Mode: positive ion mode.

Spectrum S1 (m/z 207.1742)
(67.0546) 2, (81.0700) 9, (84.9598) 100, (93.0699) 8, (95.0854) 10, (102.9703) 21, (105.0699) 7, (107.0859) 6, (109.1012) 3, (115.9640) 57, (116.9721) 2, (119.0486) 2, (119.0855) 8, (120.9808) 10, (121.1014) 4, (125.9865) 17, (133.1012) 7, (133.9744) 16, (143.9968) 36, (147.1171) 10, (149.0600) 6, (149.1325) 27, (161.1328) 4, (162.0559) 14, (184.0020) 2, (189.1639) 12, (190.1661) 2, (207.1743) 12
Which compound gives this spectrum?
The ion is C14H23O+. Much of the strong signal is not assigned to this ion. Retention 6.2 min.

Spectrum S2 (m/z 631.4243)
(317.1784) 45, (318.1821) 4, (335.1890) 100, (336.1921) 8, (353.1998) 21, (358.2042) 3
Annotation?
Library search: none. Formula candidates: C34H65O6P2+ (100% of fragment height). Retention 6.4 min.

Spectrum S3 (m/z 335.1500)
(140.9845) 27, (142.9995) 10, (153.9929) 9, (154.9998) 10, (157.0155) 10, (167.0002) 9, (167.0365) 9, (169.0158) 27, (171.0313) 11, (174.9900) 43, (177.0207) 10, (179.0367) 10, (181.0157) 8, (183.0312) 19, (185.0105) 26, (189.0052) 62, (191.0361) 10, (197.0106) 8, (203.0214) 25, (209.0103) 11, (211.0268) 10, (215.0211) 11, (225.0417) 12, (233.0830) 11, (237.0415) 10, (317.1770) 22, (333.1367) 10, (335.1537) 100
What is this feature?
Reads as nickel adduct ion (NiC16H27N3O+). (p = 0.84). Retention 6.4 min.

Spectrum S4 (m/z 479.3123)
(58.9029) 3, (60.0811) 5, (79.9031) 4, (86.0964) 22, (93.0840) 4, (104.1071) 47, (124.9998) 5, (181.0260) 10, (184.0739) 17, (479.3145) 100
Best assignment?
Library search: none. Formula: undetermined. Fragments with one fitting formula: 104.1071 C5H14NO+, 86.0964 C5H12N+, 60.0811 C3H10N+. Retention 6.4 min.

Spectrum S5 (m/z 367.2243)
(53.0776) 7, (57.9583) 6, (95.0851) 8 C7H11+, (129.8902) 6, (130.0499) 9, (135.1168) 11 C10H15+, (143.0100) 7 C7H4NaO2+, (285.0545) 8, (349.2140) 30 C22H30NaO2+, (367.2238) 100 C22H32NaO3+ (precursor)
What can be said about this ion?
Best ion formula, uncertain: C22H32NaO3+. A better scan would help confirm this. (p = 0.68). Retention 6.5 min.
Candidates for C22H32O3 [M+Na]+, with the chance of each: Medrysone, CC(=O)C1CCC2C3CC(C)C4=CC(=O)CCC4(C)C3C(O)CC12C (0.11); something else (0.89)

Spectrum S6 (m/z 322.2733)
(62.0605) 100 C2H8NO+, (67.0546) 6 C5H7+, (69.0703) 2, (79.0544) 2, (81.0700) 11 C6H9+, (93.0699) 6 C7H9+, (95.0855) 10 C7H11+, (107.0855) 5 C8H11+, (109.1013) 6 C8H13+, (119.0857) 2, (121.1014) 6 C9H13+, (123.1166) 3, (131.0857) 2, (133.1010) 2, (135.1163) 4, (137.1324) 2, (145.1013) 2, (147.1169) 2, (149.1328) 3, (161.1322) 2, (163.1481) 3, (173.1326) 2, (177.1639) 2, (243.2106) 3, (261.2213) 6 C18H29O+, (304.2641) 3, (305.2459) 3, (322.2742) 19 C20H36NO2+ (precursor)
Best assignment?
Tentatively the lipid NAE 18:3 (C20H35NO2, [M+H]+). (p = 0.98). Retention 6.5 min.

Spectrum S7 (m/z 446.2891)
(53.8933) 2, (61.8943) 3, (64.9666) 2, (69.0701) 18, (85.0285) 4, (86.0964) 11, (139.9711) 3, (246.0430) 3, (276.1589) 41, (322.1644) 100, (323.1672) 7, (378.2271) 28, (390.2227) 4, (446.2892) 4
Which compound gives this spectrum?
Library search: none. Formula candidates: C26H40NO5+ (71% of fragment height). Under C26H40NO5+: main product ions: 378.2271 C21H32NO5+, 322.1644 C17H24NO5+, 276.1589 C16H22NO3+, 86.0964 C5H12N+, 85.0285 C4H5O2+, 69.0701 C5H9+. Neutral losses: C5H8 to 378.2271. Retention 6.6 min.

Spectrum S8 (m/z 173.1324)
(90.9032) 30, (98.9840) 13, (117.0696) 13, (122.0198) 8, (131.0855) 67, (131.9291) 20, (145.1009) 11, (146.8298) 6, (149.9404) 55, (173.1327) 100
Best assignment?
The ion is C13H17+. Retention 6.7 min.

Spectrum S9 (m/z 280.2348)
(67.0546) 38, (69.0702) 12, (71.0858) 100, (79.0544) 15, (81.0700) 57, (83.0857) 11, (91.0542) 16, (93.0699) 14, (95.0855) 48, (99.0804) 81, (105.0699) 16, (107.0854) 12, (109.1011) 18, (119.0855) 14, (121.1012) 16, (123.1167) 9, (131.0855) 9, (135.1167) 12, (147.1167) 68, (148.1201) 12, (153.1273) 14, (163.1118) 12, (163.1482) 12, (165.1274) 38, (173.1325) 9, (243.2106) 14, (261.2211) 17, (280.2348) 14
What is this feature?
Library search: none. Formula: undetermined. Fragments with one fitting formula: 99.0804 C6H11O+, 83.0857 C6H11+, 79.0544 C6H7+, 71.0858 C5H11+, 69.0702 C5H9+, 67.0546 C5H7+. Retention 6.7 min.

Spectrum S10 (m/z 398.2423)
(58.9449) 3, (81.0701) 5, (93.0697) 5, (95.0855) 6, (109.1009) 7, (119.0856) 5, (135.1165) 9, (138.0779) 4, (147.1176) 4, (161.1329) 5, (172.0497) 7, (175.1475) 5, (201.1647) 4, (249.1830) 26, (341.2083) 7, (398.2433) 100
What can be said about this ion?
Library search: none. Formula: undetermined. Fragments with one fitting formula: 161.1329 C12H17+, 135.1165 C10H15+, 119.0856 C9H11+, 109.1009 C8H13+, 95.0855 C7H11+, 93.0697 C7H9+, 81.0701 C6H9+. Retention 6.8 min.

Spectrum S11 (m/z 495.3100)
(81.0698) 4 C6H9+, (95.0857) 9 C7H11+, (98.9840) 57 H4O4P+, (107.1386) 4, (108.0751) 5, (123.0859) 4, (126.9625) 4, (155.0103) 100 C3H8O5P+, (173.0207) 19 C3H10O6P+, (229.0460) 8, (466.7921) 5, (495.3103) 22 C24H48O8P+ (precursor)
Annotation?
Ion C24H48O8P+, likely [M+H]+ of C24H47O8P; structure open. Class: Glycerophospholipids. (p = 0.97). Retention 6.8 min.

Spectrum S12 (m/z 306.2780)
(55.0548) 3 C4H7+, (67.0546) 9 C5H7+, (69.0702) 5 C5H9+, (69.9207) 2, (81.0699) 18 C6H9+, (83.0855) 3 C6H11+, (85.0652) 3 C5H9O+, (93.0701) 5 C7H9+, (95.0855) 11 C7H11+, (98.0601) 8 C5H8NO+, (107.0856) 5 C8H11+, (109.1015) 8 C8H13+, (119.0855) 3 C9H11+, (133.1003) 3 C10H13+, (147.8823) 2, (245.7561) 3, (306.2785) 100 C20H36NO+ (precursor)
What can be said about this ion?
Best ion formula, uncertain: C20H36NO+. (p = 0.80). Retention 7.0 min.

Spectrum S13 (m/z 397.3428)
(58.0654) 6 C3H8N+, (65.9131) 5, (70.0654) 100 C4H8N+, (86.0965) 43 C5H12N+, (132.1019) 20 C6H14NO2+, (235.2919) 5, (379.3293) 20
Annotation?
Ion C23H45N2O3+, likely [M+H]+ of C23H44N2O3; structure open. (p = 0.77). Retention 7.0 min.

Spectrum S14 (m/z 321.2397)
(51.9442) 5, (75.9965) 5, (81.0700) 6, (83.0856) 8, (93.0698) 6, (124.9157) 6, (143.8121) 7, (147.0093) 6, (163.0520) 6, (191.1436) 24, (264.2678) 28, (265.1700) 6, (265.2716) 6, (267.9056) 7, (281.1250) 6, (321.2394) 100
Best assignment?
The ion is C18H34NaO3+. Another ion of the same compound would help confirm this. Retention 7.1 min.

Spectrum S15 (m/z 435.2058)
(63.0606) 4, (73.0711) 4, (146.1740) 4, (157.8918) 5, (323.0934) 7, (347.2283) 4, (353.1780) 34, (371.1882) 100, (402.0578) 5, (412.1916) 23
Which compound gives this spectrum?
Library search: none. Formula candidates: C29H27N2O2+ (52% of fragment height). Retention 7.2 min.

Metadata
Organism: Homo sapiens
MS platform: Q Exactive
Preparation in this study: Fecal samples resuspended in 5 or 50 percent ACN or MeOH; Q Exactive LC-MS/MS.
This injection: extract: 5% methanol; material: feces
Title: Fecal characterization test dataset
Keywords: feces
